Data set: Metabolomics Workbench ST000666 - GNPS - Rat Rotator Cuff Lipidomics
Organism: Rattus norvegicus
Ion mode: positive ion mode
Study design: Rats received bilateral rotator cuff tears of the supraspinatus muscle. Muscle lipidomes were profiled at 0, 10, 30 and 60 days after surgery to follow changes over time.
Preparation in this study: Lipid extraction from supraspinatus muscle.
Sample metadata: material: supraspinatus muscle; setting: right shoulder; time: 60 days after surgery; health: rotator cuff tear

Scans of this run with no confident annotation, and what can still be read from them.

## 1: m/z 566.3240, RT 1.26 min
[146.981] 4; [383.253] 4; [385.274] 100 C25H37O3+; [494.321] 5; [507.247] 17 C25H41NaO7P+; [526.292] 57; [566.322] 49 C28H50NNaO7P+ precursor
Result: Likely formula C28H50NO7P ([M+Na]+, ion C28H50NNaO7P+). Likely class: Glycerophospholipids.

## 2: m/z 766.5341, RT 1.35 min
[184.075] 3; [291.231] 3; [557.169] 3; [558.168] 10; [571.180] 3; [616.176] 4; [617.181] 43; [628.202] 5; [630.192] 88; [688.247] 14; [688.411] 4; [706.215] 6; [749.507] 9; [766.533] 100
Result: Best ion formula, uncertain: C39H76NO13+. A better scan would help confirm this. Some main peaks are unassigned, so the spectrum may be mixed.

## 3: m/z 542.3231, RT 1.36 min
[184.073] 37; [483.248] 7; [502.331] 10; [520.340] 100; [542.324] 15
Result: Ion formula C26H50NNaO7P+; adduct and structure open. Some main peaks are unassigned, so the spectrum may be mixed.

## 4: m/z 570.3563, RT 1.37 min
[184.073] 69 C5H15NO4P+; [227.204] 3; [413.269] 56; [499.224] 8; [520.341] 6 C26H51NO7P+; [526.326] 7; [542.326] 2; [544.341] 44 C28H51NO7P+; [554.289] 36; [554.403] 3; [558.294] 26; [558.320] 6; [570.357] 100 C30H53NO7P+ precursor
Result: Best ion formula, uncertain: C30H53NO7P+. A better scan would help confirm this.

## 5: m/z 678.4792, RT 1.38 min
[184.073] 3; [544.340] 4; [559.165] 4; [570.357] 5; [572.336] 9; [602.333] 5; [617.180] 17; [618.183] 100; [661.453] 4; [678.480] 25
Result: Best ion formula, uncertain: C35H68NO11+. Some main peaks are unassigned, so the spectrum may be mixed.

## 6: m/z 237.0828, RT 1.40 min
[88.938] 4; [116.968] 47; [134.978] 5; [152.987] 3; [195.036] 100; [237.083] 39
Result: Probably not a sample metabolite as such: calcium adduct ion, CaC8H21O3S+.

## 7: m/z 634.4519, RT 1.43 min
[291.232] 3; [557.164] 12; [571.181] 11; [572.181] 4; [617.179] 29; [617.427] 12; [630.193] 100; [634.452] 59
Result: Ion formula C33H64NO10+; adduct and structure open. A better scan would help confirm this. Some main peaks are unassigned, so the spectrum may be mixed.

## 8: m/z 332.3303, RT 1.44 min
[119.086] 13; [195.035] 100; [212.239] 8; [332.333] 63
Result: Ion formula C23H42N+; adduct and structure open. A better scan would help confirm this. Some main peaks are unassigned, so the spectrum may be mixed.

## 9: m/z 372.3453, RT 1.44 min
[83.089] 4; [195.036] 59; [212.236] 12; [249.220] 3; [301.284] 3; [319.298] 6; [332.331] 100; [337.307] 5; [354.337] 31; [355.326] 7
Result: Ion formula C22H46NO3+; adduct and structure open. A better scan would help confirm this.

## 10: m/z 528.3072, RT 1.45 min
[184.073] 32 C5H15NO4P+; [354.343] 4; [365.269] 14 C22H37O4+; [387.291] 81 C25H39O3+; [430.399] 5; [496.340] 100; [506.285] 6; [506.309] 5; [528.308] 43 C27H47NO7P+ precursor
Result: Ion formula C27H47NO7P+; adduct and structure open. Likely class: Glycerophospholipids.

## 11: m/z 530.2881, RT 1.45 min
[103.039] 6 C4H7O3+; [157.049] 5 C7H9O4+; [161.132] 3; [184.072] 12 C9H12O4+•; [203.178] 5; [269.228] 5; [330.283] 4; [365.265] 5; [387.289] 86 C25H39O3+; [388.287] 3; [389.268] 100 C24H37O4+; [478.329] 6; [496.339] 57; [526.645] 3; [528.309] 40; [528.383] 7; [530.286] 90 C26H45NO8P+ precursor
Result: Ion formula C26H45NO8P+; adduct and structure open. Likely class: Glycerophospholipids. A better scan would help confirm this.

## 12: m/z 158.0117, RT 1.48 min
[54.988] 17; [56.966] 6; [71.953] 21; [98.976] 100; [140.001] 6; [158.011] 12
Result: Reads as inorganic or metal-containing ion.

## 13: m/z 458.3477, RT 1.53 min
[165.090] 9 C10H13O2+; [185.081] 14 C9H13O4+; [209.118] 6 C12H17O3+; [213.077] 3; [247.207] 6 C17H27O+; [259.152] 10; [273.098] 4; [291.231] 7; [315.182] 42 C16H27O6+; [329.159] 13; [341.271] 6; [360.999] 3; [361.231] 4; [400.345] 100; [403.236] 8; [441.323] 72 C25H45O6+; [458.349] 70 C25H48NO6+ precursor
Result: Likely formula C25H44O6 ([M+NH4]+, ion C25H48NO6+). A better scan would help confirm this.
Candidates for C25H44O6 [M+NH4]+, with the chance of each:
- CCCCCCCCCc1ccc(OCCOCCOCCOCCOCCO)cc1, p=0.16
- CCCCCCC(C)(C)c1ccc(OCCOCCOCCOCCOCCO)cc1, p=0.05
- none of these, p=0.79

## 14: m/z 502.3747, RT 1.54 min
[89.061] 4; [133.088] 2; [147.080] 3 C10H11O+; [165.090] 12 C10H13O2+; [177.111] 5; [209.116] 5 C12H17O3+; [247.206] 10 C17H27O+; [259.155] 3; [271.155] 3 C14H23O5+; [291.232] 18; [315.181] 31 C16H27O6+; [329.161] 4; [335.259] 6; [359.204] 22; [361.272] 6; [400.342] 23 C23H46NO4+; [403.234] 3; [423.330] 2; [441.323] 45 C25H45O6+; [458.351] 45; [485.349] 74 C27H49O7+; [502.374] 100 C27H52NO7+ precursor
Result: Best ion formula, uncertain: C27H52NO7+. A better scan would help confirm this.

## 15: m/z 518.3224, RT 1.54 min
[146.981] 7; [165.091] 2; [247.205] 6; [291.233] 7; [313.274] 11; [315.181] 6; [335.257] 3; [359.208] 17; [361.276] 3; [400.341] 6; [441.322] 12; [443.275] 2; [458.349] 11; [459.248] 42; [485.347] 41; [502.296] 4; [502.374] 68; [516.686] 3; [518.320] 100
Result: Ion formula C24H50NNaO7P+; adduct and structure open.
